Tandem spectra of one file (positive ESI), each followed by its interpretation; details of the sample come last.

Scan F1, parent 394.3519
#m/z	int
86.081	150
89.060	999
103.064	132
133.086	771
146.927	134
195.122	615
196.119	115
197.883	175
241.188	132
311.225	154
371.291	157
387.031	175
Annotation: Ion formula probably C21H48NO5+. The call may need more than this one scan. (p = 0.71). It comes off at 12.2 min. Energy setting: 30.
Candidates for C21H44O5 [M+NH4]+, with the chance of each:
2-[2-[2-(2-tridecoxyethoxy)ethoxy]ethoxy]ethanol, CCCCCCCCCCCCCOCCOCCOCCOCCO, p=0.10
something else, p=0.90

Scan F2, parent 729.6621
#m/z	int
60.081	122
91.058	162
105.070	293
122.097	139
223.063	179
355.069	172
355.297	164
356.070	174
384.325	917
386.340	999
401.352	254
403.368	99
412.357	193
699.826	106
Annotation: Candidate ion formulas, none certain: C43H90N2O4P+, score 0.11. Small ions: 122.097 C8H12N+, 105.070 C8H9+, 60.081 C3H10N+. It comes off at 12.2 min. Energy setting: 30.

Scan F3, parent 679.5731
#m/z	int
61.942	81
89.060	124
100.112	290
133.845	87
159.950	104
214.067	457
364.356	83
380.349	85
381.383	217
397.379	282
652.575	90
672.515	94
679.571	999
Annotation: Small ions: 100.112 C6H14N+, 89.060 C4H9O2+. Often a marker: 89.060 (polyethylene glycol unit); isomers are possible. The spectrum may be mixed. It comes off at 12.2 min. Energy setting: 30.

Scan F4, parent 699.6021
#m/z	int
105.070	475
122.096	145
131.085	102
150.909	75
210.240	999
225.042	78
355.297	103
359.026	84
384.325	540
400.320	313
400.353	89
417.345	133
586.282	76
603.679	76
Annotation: Small ions: 131.085 C10H11+, 122.096 C8H12N+, 105.070 C8H9+. The spectrum may be mixed. It comes off at 12.1 min. Energy setting: 30.

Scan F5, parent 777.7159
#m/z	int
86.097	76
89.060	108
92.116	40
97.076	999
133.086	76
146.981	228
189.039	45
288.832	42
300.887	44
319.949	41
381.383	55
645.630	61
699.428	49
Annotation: Small ions: 133.086 C6H13O3+, 97.076 C5H9N2+, 89.060 C4H9O2+, 86.097 C5H12N+. It comes off at 12.2 min. Energy setting: 30.

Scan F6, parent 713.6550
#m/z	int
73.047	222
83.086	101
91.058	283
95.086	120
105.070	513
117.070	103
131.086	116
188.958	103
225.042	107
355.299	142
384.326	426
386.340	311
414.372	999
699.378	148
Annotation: Small ions: 131.086 C10H11+, 117.070 C9H9+, 105.070 C8H9+, 95.086 C7H11+, 83.086 C6H11+. The spectrum may be mixed. It comes off at 12.2 min. Energy setting: 30.

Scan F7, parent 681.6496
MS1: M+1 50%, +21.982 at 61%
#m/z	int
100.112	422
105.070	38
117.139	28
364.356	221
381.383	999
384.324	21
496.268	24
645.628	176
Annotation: Composition C42H85N2O4+; not identified further. It comes off at 12.2 min. Energy setting: 30.

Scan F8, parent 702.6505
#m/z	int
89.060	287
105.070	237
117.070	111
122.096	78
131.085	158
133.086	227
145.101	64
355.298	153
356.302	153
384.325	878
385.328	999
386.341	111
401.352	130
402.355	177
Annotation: Small ions: 145.101 C11H13+, 133.086 C6H13O3+, 131.085 C10H11+, 122.096 C8H12N+, 117.070 C9H9+, 105.070 C8H9+, 89.060 C4H9O2+. Often a marker: 133.086 (polyethylene glycol unit), 89.060 (polyethylene glycol unit); isomers are possible. The spectrum may be mixed. It comes off at 12.3 min. Energy setting: 30.

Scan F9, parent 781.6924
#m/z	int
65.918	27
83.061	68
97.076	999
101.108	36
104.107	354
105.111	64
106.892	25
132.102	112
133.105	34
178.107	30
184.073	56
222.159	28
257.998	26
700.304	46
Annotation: Small ions: 132.102 C6H14NO2+, 104.107 C5H14NO+, 97.076 C5H9N2+, 83.061 C4H7N2+. Often a marker: 104.107 (choline); isomers are possible. It comes off at 12.3 min. Energy setting: 30.

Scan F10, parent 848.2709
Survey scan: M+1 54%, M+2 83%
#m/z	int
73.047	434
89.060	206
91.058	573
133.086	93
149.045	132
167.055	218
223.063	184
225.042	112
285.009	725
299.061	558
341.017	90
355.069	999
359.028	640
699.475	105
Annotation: Likely siloxane background ion. (p = 0.95). It comes off at 12.2 min. Energy setting: 30.

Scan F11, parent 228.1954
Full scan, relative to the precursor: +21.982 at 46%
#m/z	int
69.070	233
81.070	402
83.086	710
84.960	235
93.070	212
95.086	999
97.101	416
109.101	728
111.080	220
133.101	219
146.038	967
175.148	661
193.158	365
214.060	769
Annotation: Likely 1-(heptan-2-ylamino)cyclopentane-1-carboxylic acid, CCCCCC(C)NC1(C(=O)O)CCCC1 (C13H25NO2, [M+H]+). (p = 0.83). It comes off at 12.2 min. Energy setting: 30.
Candidates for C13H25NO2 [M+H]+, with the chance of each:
1-(heptan-2-ylamino)cyclopentane-1-carboxylic acid, CCCCCC(C)NC1(C(=O)O)CCCC1, p=0.83
something else, p=0.17

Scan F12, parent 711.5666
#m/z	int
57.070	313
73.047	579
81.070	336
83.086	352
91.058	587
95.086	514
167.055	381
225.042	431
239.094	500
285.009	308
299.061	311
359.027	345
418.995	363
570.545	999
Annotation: Small ions: 95.086 C7H11+, 83.086 C6H11+, 81.070 C6H9+, 57.070 C4H9+. The spectrum may be mixed. It comes off at 12.2 min. Energy setting: 30.

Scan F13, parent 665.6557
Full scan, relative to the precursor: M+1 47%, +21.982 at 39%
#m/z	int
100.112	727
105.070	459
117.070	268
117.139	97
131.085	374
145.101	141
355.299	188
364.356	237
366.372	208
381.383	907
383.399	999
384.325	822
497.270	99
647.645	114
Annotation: Ion C42H85N2O3+, likely [M+H]+ of C42H84N2O3; structure open. It comes off at 12.3 min. Energy setting: 30.

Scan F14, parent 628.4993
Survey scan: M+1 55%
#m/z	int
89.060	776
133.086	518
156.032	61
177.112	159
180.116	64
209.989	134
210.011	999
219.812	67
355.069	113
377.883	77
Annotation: Ion formula probably C32H70NO10+. (p = 0.55). It comes off at 12.3 min. Energy setting: 30.
Candidates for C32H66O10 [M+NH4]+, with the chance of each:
CCCCCCCCCCCCCCOCCOCCOCCOCCOCCOCCOCCOCCOCCO, p=0.39
something else, p=0.61

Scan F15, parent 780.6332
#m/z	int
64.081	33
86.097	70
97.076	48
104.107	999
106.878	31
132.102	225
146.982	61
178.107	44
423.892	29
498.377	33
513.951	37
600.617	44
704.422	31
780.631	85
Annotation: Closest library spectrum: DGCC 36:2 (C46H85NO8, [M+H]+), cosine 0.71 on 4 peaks; too weak to name it. Small ions: 132.102 C6H14NO2+, 104.107 C5H14NO+, 86.097 C5H12N+. Often a marker: 104.107 (choline); isomers are possible. It comes off at 12.3 min. Energy setting: 30.

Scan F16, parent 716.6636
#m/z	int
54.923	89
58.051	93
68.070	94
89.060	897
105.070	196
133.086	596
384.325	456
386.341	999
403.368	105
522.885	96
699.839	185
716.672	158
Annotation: Small ions: 133.086 C6H13O3+, 105.070 C8H9+, 89.060 C4H9O2+. Often a marker: 133.086 (polyethylene glycol unit), 89.060 (polyethylene glycol unit); isomers are possible. The spectrum may be mixed. It comes off at 12.3 min. Energy setting: 30.

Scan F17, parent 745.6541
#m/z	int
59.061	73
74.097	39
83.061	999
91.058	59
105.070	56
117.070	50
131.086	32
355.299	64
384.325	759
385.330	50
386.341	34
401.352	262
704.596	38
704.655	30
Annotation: Small ions: 105.070 C8H9+, 83.061 C4H7N2+. The spectrum may be mixed. It comes off at 12.3 min. Energy setting: 30.

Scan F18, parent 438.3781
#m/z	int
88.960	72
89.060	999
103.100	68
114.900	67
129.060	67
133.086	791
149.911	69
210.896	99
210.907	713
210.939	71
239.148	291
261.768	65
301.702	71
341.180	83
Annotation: Ion C23H52NO6+, likely [M+NH4]+ of C23H48O6; structure open. Class: Organooxygen compounds. A better scan would help confirm this. (p = 0.84). It comes off at 12.2 min. Energy setting: 30.
Candidates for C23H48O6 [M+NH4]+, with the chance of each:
2-[2-[2-[2-(2-tridecoxyethoxy)ethoxy]ethoxy]ethoxy]ethanol, CCCCCCCCCCCCCOCCOCCOCCOCCOCCO, p=0.10
CCCCCCCCCCCC(C)OCCOCCOCCOCCOCCO (in silico), p=0.06
CCCCCCCC(CCCCC)OCCOCCOCCOCCOCCO, p=0.03
something else, p=0.81

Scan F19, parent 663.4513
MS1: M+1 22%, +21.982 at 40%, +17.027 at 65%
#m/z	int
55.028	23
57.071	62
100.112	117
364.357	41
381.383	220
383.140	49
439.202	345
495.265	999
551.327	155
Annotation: Composition C42H64O4P+; not identified further. It comes off at 12.2 min. Energy setting: 30.

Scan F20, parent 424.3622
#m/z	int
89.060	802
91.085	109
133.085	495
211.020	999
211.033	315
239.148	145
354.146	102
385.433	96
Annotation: Ion formula probably C22H50NO6+. Much of the strong signal is not assigned to this ion. It comes off at 12.2 min. Energy setting: 30.

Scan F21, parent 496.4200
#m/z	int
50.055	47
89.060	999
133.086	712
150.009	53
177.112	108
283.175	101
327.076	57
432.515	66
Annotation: Ion C26H58NO7+, likely [M+NH4]+ of C26H54O7; structure open. (p = 0.89). It comes off at 12.2 min. Energy setting: 30.
Candidates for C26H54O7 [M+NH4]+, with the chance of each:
3,6,9,12,15,18-Hexaoxadotriacontan-1-ol, CCCCCCCCCCCCCCOCCOCCOCCOCCOCCOCCO, p=0.30
CCCCCCCCCCCCC(C)OCCOCCOCCOCCOCCOCCO (in silico), p=0.07
something else, p=0.63

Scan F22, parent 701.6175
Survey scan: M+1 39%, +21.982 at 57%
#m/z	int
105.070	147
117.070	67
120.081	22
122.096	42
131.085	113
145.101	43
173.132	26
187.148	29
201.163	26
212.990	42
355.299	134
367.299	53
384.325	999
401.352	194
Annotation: Ion formula probably C44H81N2O4+. Class: Fatty Acyls. (p = 0.67). It comes off at 12.2 min. Energy setting: 30.
Candidates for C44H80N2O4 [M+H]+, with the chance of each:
CCCCCCC(O)CCCCCCCCCCC(=O)NCc1cccc(CNC(=O)CCCCCCCCCCC(O)CCCCCC)c1, p=0.51
something else, p=0.49

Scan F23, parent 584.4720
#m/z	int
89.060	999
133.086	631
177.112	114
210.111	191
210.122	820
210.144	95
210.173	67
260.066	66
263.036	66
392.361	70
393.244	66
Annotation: Ion C30H66NO9+, likely [M+NH4]+ of C30H62O9; structure open. (p = 0.73). It comes off at 12.3 min. Energy setting: 30.
Candidates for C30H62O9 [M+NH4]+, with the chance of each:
CCCCCCCCCCCCCCOCCOCCOCCOCCOCCOCCOCCOCCO, p=0.24
CCCCCCCCCCCCOCCOCCOCCOCCOCCOCCOCCOCCOCC, p=0.04
something else, p=0.72

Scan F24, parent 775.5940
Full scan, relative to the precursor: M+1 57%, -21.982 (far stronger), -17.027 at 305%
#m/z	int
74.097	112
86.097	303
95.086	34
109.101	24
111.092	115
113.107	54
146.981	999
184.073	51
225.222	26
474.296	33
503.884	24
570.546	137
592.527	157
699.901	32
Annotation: Composition C42H84N2O8P+; not identified further. Another ion of the same compound would help confirm this. Much of the strong signal is not assigned to this ion. It comes off at 12.2 min. Energy setting: 30.

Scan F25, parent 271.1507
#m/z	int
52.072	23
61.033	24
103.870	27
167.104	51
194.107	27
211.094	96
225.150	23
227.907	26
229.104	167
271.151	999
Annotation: Losses from the precursor: C3H6 to 229.104. It comes off at 12.3 min. Energy setting: 30.

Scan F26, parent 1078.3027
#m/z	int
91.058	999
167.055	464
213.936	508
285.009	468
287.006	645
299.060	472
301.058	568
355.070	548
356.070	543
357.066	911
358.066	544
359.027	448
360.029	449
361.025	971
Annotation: Unknown. It comes off at 12.2 min. Energy setting: 30.

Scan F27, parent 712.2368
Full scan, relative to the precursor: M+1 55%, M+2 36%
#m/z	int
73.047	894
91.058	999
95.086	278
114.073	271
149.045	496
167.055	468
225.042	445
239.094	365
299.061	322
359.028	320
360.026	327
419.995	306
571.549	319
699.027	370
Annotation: Small ions: 149.045 C5H9O5+, 95.086 C7H11+. It comes off at 12.2 min. Energy setting: 30.

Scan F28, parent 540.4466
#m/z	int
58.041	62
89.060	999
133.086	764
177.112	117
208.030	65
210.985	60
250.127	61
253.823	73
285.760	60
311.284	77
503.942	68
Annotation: [M+NH4]+ of C28H58O8; a weak lead is CCCCCCCCCCCCCCOCCOCCOCCOCCOCCOCCOCCO or something close to it. Class: Organooxygen compounds. (p = 0.52). It comes off at 12.2 min. Energy setting: 30.
Candidates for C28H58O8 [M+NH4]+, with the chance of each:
CCCCCCCCCCCCCCOCCOCCOCCOCCOCCOCCOCCO, p=0.35
something else, p=0.65

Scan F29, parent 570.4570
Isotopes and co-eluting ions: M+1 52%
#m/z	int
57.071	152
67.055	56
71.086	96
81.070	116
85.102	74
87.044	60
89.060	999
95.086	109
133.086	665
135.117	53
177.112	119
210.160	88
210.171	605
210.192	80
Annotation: [M+NH4]+ of C29H60O9; a weak lead is CCCCCCCCCCCCCOCCOCCOCCOCCOCCOCCOCCOCCO or something close to it. Class: Organooxygen compounds. (p = 0.52). It comes off at 12.2 min. Energy setting: 30.
Candidates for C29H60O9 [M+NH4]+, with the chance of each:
CCCCCCCCCCCCCOCCOCCOCCOCCOCCOCCOCCOCCO, p=0.31
CC(C)CCCCCCCCCCOCCOCCOCCOCCOCCOCCOCCOCCO, p=0.05
CCCCCCCCCCCC(C)OCCOCCOCCOCCOCCOCCOCCOCCO, p=0.04
something else, p=0.60

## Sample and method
Instrument: Thermo Q Exactive HF-X Orbitrap
Method: reversed phase C30, polarity switching
Run type: pooled QC
Sample metadata: material: Blood (plasma); sec fraction: QC Pool; chromatography: Reversed phase; Thermo Accucore C30 (150 x 2.1 mm, 2.6 µm)
Data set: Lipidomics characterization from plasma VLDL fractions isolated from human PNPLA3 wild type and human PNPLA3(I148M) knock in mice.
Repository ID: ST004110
